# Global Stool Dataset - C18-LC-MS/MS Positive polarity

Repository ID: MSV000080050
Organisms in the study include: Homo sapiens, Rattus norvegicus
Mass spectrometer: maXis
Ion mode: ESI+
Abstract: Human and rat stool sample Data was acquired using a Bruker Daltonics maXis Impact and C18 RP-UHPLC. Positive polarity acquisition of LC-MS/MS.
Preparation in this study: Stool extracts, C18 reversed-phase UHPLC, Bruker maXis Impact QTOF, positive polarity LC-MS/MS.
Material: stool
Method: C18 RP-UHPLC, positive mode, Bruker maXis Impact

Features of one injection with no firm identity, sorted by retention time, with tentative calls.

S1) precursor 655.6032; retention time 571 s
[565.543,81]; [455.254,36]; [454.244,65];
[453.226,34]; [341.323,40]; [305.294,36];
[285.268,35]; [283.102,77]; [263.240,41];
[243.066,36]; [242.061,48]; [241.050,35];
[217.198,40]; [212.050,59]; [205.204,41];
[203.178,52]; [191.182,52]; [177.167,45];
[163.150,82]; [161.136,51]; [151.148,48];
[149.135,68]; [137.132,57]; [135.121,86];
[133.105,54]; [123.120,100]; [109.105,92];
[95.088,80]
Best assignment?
Ion formula probably C44H79O3+. Much of the strong signal is not assigned to this ion.

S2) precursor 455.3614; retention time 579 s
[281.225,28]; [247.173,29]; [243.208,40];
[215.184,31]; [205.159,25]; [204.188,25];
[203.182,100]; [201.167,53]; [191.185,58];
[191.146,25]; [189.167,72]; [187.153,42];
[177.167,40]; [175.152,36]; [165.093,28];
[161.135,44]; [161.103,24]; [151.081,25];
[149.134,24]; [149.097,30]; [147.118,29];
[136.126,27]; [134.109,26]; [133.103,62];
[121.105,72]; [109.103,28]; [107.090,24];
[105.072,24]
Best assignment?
By mass alone: 149.097 C10H13O+.

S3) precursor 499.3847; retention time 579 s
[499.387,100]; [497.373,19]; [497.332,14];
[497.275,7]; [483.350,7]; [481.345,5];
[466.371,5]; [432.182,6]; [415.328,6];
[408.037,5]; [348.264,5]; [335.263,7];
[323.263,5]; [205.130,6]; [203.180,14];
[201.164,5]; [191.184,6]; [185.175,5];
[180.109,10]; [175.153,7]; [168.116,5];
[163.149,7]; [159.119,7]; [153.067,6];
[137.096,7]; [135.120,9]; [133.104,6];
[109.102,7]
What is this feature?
By mass alone: 163.149 C12H19+, 109.102 C8H13+.

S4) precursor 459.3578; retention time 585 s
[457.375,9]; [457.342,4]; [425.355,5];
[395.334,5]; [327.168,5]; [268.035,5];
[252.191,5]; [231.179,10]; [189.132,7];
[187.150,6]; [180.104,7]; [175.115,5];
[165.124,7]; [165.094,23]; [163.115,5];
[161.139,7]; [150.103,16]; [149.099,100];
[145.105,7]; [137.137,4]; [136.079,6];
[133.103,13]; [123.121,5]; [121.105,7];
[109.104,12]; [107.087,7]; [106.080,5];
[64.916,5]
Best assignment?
Ion formula probably C28H47N2O3+. Much of the strong signal is not assigned to this ion.

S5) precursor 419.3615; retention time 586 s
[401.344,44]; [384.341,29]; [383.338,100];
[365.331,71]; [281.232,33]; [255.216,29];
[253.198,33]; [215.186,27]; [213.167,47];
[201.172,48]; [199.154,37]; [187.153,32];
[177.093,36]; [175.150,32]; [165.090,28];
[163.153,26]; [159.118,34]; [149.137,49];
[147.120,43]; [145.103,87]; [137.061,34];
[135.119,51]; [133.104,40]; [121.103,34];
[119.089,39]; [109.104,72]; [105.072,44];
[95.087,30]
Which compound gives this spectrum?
Mass differences fit 2 H2O to 383.338, 3 H2O to 365.331.

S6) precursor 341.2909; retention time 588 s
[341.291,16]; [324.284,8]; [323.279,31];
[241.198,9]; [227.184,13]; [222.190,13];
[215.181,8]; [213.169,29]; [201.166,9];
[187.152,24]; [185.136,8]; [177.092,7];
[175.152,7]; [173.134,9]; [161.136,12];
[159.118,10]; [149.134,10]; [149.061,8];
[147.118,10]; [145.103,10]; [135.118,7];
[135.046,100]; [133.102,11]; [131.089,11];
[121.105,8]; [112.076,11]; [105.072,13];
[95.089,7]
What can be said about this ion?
Mass differences fit H2O to 323.279. By mass alone: 147.118 C11H15+, 135.118 C10H15+, 133.102 C10H13+, 112.076 C6H10NO+.

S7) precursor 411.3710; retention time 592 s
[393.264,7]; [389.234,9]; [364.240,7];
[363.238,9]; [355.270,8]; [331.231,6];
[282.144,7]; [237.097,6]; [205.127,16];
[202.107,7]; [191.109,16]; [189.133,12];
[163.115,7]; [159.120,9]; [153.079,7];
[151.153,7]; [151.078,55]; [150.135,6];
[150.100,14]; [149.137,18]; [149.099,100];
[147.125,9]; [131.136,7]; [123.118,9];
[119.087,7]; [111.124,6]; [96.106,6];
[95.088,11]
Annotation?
By mass alone: 147.125 C5H15N4O+.

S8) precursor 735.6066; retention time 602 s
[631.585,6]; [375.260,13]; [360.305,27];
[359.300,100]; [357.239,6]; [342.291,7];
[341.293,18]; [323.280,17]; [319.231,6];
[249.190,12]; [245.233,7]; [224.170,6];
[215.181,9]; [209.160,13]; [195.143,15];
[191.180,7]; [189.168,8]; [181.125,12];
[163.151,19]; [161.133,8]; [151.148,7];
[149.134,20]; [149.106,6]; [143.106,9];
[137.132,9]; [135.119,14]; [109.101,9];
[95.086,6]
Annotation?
By mass alone: 161.133 C12H17+, 151.148 C11H19+, 137.132 C10H17+, 109.101 C8H13+, 95.086 C7H11+.
